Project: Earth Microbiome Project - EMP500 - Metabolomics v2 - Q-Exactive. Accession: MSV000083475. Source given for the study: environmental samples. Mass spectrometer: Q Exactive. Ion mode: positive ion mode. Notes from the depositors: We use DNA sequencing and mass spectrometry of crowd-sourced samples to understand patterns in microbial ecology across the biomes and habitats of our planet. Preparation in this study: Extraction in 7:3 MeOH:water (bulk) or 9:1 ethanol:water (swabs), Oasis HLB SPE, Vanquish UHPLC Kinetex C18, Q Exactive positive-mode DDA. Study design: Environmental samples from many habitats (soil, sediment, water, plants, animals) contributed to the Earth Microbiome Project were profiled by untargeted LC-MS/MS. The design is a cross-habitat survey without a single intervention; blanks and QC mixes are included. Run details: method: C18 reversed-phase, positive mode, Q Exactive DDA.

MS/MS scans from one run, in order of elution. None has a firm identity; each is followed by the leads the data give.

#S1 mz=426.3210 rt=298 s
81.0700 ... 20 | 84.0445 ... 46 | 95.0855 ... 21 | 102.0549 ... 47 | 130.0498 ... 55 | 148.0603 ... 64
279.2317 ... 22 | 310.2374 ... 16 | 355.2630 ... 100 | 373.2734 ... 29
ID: Tentatively the lipid FA 19:1 amide of glutamic acid (C24H43NO5, [M+H]+).

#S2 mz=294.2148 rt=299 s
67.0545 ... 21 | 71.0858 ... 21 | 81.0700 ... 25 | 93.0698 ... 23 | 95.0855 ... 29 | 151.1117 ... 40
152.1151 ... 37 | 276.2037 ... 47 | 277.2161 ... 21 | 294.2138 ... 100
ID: Mass differences fit H2O to 276.2037. The ion is C18H29O3+. Class: Fatty Acyls. What was isolated is the M+1 isotope of that ion.

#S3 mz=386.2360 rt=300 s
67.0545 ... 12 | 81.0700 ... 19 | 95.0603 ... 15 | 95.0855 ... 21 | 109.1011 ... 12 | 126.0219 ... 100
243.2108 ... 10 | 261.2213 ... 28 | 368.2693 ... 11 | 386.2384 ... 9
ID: Tentatively the lipid FA 18:3 amide of taurine (C20H35NO4S, [M+H]+).

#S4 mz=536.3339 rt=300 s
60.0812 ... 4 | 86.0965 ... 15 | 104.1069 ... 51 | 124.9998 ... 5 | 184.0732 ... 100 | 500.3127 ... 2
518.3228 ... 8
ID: Tentatively the lipid LPC 18:2;O (C26H50NO8P, [M+H]+).

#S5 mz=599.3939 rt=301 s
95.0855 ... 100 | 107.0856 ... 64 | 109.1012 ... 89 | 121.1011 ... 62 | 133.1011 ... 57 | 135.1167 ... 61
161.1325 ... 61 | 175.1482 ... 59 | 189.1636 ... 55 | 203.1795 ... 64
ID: [M+H-2H2O]+ of C36H58O9; a weak lead is soyasapogenol B 3-O-beta-glucuronide, CC1(C)CC(O)C2(C)CCC3(C)C(=CCC4C5(C)CCC(OC6OC(C(=O)O)C(O)C(O)C6O)C(C)(CO)C5CCC43C)C2C1 or something close to it.
Possible structures for C36H58O9 [M+H-2H2O]+ (probability): soyasapogenol B 3-O-beta-glucuronide, CC1(C)CC(O)C2(C)CCC3(C)C(=CCC4C5(C)CCC(OC6OC(C(=O)O)C(O)C(O)C6O)C(C)(CO)C5CCC43C)C2C1, p=24%; none of these, p=76%

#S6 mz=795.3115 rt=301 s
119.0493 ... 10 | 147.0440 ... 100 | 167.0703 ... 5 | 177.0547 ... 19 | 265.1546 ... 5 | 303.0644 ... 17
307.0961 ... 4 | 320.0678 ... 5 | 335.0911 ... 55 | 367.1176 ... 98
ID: Tentative composition C44H47N2O12+.

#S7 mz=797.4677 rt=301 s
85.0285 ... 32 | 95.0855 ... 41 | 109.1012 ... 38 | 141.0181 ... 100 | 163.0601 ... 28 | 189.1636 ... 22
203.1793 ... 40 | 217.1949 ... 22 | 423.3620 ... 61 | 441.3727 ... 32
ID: [M+H]+ of C42H68O14; a weak lead is Soyasaponin III, CC1(C)CC(O)C2(C)CCC3(C)C(=CCC4C5(C)CCC(OC6OC(C(=O)O)C(O)C(O)C6OC6OC(CO)C(O)C(O)C6O)C(C)(CO)C5CCC43C)C2C1 or something close to it.
Possible structures for C42H68O14 [M+H]+ (probability): Soyasaponin III, CC1(C)CC(O)C2(C)CCC3(C)C(=CCC4C5(C)CCC(OC6OC(C(=O)O)C(O)C(O)C6OC6OC(CO)C(O)C(O)C6O)C(C)(CO)C5CCC43C)C2C1, p=29%; none of these, p=71%

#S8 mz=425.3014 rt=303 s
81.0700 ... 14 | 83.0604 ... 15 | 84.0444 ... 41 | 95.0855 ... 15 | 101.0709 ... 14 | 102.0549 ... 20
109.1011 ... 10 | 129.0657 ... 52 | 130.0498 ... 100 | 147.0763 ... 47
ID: C23H41N2O5+; most likely C23H40N2O5 as [M+H]+. No structure assigned. Class: Carboxylic acids and derivatives.

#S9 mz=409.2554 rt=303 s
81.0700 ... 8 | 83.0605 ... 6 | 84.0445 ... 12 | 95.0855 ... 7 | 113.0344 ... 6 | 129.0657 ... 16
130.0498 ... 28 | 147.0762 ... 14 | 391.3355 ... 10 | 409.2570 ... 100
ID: Tentative composition C21H38NaO6+. This scan alone may not settle the call.

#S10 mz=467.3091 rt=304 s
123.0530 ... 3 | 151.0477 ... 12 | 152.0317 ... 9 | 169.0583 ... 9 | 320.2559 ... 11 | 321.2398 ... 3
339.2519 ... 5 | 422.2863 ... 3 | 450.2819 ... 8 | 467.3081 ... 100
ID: Mass differences fit NH3 to 450.2819. C23H44N2NaO6+; most likely C23H44N2O6 as [M+Na]+. No structure assigned. Class: Carboxylic acids and derivatives. Another ion of the same compound would help confirm this.

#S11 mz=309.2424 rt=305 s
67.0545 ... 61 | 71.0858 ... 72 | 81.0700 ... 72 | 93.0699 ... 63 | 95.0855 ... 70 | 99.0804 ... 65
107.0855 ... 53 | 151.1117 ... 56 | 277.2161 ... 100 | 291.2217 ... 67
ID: Mass differences fit CH4O to 277.2161. Tentatively the lipid FA 18:3;O methyl ester (C19H32O3, [M+H]+).

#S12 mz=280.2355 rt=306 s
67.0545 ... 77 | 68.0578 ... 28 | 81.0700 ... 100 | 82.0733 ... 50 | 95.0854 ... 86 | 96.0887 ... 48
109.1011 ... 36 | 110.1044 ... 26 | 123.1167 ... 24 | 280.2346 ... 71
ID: The ion is C18H31O2+. Class: Fatty Acyls. What was isolated is the M+1 isotope of that ion.

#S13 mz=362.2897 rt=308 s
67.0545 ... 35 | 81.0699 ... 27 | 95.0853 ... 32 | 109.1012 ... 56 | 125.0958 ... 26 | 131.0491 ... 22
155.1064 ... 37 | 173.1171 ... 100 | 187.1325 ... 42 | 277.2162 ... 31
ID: C19H40NO5+; most likely C19H36O5 as [M+NH4]+. No structure assigned.

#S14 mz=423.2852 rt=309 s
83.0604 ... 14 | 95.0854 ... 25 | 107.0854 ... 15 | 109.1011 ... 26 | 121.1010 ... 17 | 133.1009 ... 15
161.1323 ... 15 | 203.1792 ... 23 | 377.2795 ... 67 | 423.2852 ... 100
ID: Mass differences fit CH2O2 to 377.2795. Tentative composition C26H40NaO3+. Another ion of the same compound would help confirm this.

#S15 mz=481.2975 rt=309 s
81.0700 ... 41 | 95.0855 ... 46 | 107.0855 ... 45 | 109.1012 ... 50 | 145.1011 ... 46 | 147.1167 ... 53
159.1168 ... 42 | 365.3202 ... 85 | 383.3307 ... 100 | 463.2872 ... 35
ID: Mass differences fit H2O to 463.2872. C27H45O5S+; most likely C27H48O7S as [M+H-2H2O]+. No structure assigned.

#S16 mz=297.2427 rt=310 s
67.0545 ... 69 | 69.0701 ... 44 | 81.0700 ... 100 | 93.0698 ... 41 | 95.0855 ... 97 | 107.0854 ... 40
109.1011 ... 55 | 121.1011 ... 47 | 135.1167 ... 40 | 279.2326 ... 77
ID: Mass differences fit H2O to 279.2326. Tentatively the lipid FA 18:1;O2 (C18H34O4, [M+H-H2O]+).

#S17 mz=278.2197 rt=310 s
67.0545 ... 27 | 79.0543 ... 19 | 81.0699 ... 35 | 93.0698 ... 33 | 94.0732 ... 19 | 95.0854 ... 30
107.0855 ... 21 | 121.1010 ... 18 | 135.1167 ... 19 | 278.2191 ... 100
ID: The ion is C18H29O2+. Class: Fatty Acyls. What was isolated is the M+1 isotope of that ion.

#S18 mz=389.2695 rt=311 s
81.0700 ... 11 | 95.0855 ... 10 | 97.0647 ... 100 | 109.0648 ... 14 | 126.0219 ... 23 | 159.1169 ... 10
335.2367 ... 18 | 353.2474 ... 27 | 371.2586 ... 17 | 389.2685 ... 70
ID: Mass differences fit H2O to 371.2586, 2 H2O to 353.2474, 3 H2O to 335.2367. [M+H]+ of C24H36O4; a weak lead is 7alpha-hydroxy-3-oxochol-4-en-24-oate, CC(CCC(=O)O)C1CCC2C3C(O)CC4=CC(=O)CCC4(C)C3CCC12C or something close to it. Class: Steroids and steroid derivatives.
Possible structures for C24H36O4 [M+H]+ (probability): 7alpha-hydroxy-3-oxochol-4-en-24-oate, CC(CCC(=O)O)C1CCC2C3C(O)CC4=CC(=O)CCC4(C)C3CCC12C, p=12%; none of these, p=88%

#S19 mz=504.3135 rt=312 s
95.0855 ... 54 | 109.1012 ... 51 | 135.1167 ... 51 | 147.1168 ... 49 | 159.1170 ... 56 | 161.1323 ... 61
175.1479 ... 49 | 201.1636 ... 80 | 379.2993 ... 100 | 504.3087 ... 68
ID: Small ions: 161.1323 C12H17+, 159.1170 C12H15+, 147.1168 C11H15+, 109.1012 C8H13+, 95.0855 C7H11+. Formula candidates: C29H46NO4S+ (score 0.65, explains 100%).

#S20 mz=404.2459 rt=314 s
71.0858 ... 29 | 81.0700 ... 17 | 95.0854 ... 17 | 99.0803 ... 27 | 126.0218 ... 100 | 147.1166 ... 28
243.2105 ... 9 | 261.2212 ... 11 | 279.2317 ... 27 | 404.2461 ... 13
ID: C20H38NO5S+; most likely C20H37NO5S as [M+H]+. No structure assigned. Class: Fatty Acyls.

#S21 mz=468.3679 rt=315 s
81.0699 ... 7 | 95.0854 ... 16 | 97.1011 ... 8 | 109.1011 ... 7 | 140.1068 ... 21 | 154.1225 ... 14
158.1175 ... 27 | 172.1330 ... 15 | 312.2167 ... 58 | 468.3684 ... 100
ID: Tentative composition C27H50NO5+. This scan alone may not settle the call.

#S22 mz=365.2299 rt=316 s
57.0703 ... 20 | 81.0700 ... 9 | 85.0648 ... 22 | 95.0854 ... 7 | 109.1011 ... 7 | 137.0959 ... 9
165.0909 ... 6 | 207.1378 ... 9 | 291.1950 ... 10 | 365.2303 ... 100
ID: Tentative composition C19H34NaO5+. Another ion of the same compound would help confirm this.

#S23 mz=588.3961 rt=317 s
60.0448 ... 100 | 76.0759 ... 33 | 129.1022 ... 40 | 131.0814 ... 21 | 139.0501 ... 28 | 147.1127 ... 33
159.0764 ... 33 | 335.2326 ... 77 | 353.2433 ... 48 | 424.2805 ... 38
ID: Small ions: 159.0764 C6H11N2O3+, 147.1127 C6H15N2O2+, 139.0501 C6H7N2O2+, 131.0814 C5H11N2O2+, 129.1022 C6H13N2O+, 76.0759 C3H10NO+, 60.0448 C2H6NO+. Formula candidates: C28H54N5O8+ (score 0.83, explains 100%). If right, neutral C28H53N5O8, [M+H]+.

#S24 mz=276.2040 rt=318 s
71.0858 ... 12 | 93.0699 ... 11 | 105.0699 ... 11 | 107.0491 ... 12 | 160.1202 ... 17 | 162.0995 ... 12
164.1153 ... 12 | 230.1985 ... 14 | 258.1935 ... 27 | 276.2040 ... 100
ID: Mass differences fit H2O to 258.1935, CH2O2 to 230.1985. The ion is C18H27O2+. What was isolated is the M+1 isotope of that ion.

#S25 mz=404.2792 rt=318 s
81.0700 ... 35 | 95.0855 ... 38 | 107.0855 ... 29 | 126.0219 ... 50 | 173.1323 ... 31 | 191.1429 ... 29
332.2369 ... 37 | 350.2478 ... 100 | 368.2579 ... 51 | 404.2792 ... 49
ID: Mass differences fit 2 H2O to 368.2579, 3 H2O to 350.2478. C24H38NO4+; most likely C24H37NO4 as [M+H]+. No structure assigned.

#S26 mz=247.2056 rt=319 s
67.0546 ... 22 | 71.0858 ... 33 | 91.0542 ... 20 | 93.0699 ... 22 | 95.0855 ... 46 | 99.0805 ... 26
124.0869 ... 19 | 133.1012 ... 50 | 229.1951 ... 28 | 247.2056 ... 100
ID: Mass differences fit H2O to 229.1951. The ion is C17H27O+.

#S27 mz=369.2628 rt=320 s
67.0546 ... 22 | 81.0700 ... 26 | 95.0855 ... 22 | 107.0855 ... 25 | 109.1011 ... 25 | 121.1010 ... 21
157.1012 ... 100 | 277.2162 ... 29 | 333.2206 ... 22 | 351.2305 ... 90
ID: Tentative composition C21H37O5+.

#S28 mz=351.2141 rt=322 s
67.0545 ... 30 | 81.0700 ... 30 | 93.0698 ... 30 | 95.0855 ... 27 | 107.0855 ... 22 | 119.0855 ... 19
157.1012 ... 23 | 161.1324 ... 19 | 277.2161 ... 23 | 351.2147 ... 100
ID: Tentative composition C18H32NaO5+.

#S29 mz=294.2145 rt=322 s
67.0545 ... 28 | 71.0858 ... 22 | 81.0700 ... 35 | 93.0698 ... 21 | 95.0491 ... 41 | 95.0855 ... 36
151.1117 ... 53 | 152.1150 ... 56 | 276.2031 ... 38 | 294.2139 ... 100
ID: Mass differences fit H2O to 276.2031. The ion is C18H29O3+. Class: Fatty Acyls. What was isolated is the M+1 isotope of that ion.

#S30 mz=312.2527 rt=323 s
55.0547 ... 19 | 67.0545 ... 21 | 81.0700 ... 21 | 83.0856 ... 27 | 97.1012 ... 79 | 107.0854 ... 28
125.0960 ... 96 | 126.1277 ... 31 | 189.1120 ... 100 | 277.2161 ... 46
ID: Mass differences fit H2O + NH3 to 277.2161. Tentative composition C18H34NO3+. Another ion of the same compound would help confirm this.

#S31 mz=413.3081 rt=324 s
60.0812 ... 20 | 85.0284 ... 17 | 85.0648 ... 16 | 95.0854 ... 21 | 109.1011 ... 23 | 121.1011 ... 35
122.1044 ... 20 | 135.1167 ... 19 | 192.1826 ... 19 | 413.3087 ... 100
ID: Small ions: 109.1011 C8H13+, 95.0854 C7H11+, 85.0648 C5H9O+, 85.0284 C4H5O2+, 60.0812 C3H10N+.

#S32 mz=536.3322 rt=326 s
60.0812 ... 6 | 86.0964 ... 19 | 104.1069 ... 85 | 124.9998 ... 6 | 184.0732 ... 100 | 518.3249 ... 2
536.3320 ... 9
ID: Tentatively the lipid LPC 18:2;O (C26H50NO8P, [M+H]+).

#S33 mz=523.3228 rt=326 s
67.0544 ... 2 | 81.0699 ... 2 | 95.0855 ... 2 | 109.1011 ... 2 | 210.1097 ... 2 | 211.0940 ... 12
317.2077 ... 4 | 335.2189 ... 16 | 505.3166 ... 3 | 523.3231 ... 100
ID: C27H48NaO8+; most likely C27H48O8 as [M+Na]+. No structure assigned.

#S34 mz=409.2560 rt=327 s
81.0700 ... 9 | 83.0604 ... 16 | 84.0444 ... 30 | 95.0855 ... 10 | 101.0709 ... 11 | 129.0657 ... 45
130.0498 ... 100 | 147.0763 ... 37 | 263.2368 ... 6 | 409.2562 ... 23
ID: Small ions: 147.0763 C5H11N2O3+, 130.0498 C5H8NO3+, 129.0657 C5H9N2O2+, 101.0709 C4H9N2O+, 95.0855 C7H11+, 84.0444 C4H6NO+, 83.0604 C4H7N2+, 81.0700 C6H9+.
